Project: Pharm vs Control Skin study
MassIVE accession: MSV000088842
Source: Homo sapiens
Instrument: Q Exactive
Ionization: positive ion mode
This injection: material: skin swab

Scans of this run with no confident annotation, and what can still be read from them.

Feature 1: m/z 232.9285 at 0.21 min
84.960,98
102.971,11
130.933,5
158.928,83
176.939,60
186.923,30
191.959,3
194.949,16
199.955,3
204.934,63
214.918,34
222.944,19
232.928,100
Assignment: Likely inorganic or metal-containing ion. Estimated probability 0.80.

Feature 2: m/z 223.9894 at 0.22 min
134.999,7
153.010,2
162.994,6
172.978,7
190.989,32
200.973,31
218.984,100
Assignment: Likely metal adduct ion. Estimated probability 0.58.

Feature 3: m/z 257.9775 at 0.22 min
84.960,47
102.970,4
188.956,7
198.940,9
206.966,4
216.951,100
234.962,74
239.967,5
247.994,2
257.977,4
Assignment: Likely inorganic or metal-containing ion. Estimated probability 0.80.

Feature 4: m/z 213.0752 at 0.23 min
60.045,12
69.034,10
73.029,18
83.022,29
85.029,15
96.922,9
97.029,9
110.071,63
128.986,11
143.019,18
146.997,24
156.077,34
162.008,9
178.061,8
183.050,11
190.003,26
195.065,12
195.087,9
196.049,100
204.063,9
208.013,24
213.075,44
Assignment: [M+K]+ of C6H14N4O2, probably Arginine, NC(N)=NCCCC(N)C(=O)O. This ion alone may not settle the call. Estimated probability 0.74.
Peak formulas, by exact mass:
m/z 60.045 C2H6NO+ (C4H8KN3O lost)
m/z 69.034 C4H5O+ (C2H9KN4O lost)
m/z 73.029 C3H5O2+ (C3H9KN4 lost)
m/z 85.029 C4H5O2+ (C2H9KN4 lost)
m/z 110.071 C5H8N3+ (CH6KNO2 lost)
m/z 156.077 C6H10N3O2+ (H4KN lost)
m/z 195.065 C6H12KN4O+ (H2O lost)
m/z 196.049 C6H11KN3O2+ (NH3 lost)
m/z 213.075 C6H14KN4O2+ (precursor)

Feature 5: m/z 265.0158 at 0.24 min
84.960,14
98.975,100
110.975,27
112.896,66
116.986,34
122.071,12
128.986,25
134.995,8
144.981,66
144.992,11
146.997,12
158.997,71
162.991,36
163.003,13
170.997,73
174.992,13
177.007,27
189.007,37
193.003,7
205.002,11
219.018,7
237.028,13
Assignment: Probably not a sample metabolite as such: calcium adduct ion, CaC12H10O3Na+. Estimated probability 0.73.

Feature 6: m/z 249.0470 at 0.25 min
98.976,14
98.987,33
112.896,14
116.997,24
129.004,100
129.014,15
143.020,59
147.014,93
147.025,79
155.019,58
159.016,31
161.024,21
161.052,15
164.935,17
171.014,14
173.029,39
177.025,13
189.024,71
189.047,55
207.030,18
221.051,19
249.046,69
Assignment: Precursor loses CO to 221.051.

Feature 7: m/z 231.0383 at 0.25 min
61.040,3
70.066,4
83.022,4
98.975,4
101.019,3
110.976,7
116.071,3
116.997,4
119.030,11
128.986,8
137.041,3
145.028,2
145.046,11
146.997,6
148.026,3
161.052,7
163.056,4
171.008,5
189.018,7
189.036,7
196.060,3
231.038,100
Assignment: Not annotated.

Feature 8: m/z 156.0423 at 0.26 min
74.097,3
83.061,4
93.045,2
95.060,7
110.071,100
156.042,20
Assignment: Unassigned.

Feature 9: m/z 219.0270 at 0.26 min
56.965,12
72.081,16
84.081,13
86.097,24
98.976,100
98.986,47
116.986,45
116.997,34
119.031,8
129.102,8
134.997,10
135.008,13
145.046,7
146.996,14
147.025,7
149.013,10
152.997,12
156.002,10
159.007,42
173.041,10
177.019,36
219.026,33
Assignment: No confident match or formula.

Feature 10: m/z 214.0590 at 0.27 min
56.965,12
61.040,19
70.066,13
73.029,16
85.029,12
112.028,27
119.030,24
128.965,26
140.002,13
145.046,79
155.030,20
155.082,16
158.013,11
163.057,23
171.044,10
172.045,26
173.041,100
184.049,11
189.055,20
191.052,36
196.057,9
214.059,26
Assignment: Ion formula probably C6H13KN3O3+. This ion alone may not settle the call. Some main peaks are unassigned, so the spectrum may be mixed.

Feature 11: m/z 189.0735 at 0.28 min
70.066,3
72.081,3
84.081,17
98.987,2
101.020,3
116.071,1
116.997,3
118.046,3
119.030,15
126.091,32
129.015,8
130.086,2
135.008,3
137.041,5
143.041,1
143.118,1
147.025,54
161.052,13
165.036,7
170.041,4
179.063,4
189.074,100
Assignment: Small ions: 84.081 C5H10N+, 70.066 C4H8N+.

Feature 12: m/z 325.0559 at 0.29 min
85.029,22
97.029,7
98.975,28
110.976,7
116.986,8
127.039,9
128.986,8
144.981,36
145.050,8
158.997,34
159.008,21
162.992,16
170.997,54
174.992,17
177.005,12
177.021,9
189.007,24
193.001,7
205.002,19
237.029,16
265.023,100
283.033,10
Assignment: Small ions: 145.050 C6H9O4+, 127.039 C6H7O3+, 97.029 C5H5O2+, 85.029 C4H5O2+.

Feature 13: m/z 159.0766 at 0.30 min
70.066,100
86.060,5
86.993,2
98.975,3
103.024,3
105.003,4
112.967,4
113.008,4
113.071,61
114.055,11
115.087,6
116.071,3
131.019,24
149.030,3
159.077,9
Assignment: C6H11N2O3+; most likely C6H10N2O3 as [M+H]+. No structure assigned. Estimated probability 0.75.
Peak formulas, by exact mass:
m/z 70.066 C4H8N+ (C2H3NO3 lost)
m/z 86.060 C4H8NO+ (C2H3NO2 lost)
m/z 113.071 C5H9N2O+ (CH2O2 lost)
m/z 114.055 C5H8NO2+ (CH3NO lost)
m/z 115.087 C5H11N2O+ (CO2 lost)
m/z 159.077 C6H11N2O3+ (precursor)

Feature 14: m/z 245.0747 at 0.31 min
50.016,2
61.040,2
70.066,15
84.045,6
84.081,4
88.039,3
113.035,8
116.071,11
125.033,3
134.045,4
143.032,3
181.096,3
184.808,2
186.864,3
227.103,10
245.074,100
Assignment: Small ions: 116.071 C5H10NO2+, 88.039 C3H6NO2+, 84.045 C4H6NO+.

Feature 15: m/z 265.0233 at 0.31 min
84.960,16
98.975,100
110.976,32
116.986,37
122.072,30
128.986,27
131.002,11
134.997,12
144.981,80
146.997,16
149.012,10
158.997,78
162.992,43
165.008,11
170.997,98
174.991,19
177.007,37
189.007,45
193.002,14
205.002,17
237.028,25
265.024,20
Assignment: Probably not a sample metabolite as such: calcium adduct ion, CaC7H13O8+. Estimated probability 0.97.
